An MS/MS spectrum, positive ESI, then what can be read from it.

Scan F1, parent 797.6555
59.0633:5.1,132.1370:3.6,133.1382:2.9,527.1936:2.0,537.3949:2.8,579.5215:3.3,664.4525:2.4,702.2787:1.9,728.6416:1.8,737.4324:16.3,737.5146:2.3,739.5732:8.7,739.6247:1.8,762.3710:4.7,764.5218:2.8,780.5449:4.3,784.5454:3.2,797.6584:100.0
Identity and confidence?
Tentative composition C46H89N2O8+. Another ion of the same compound would help confirm this. Observed at 452 s.

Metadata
Material: lipid standards
Run type: standard
Study: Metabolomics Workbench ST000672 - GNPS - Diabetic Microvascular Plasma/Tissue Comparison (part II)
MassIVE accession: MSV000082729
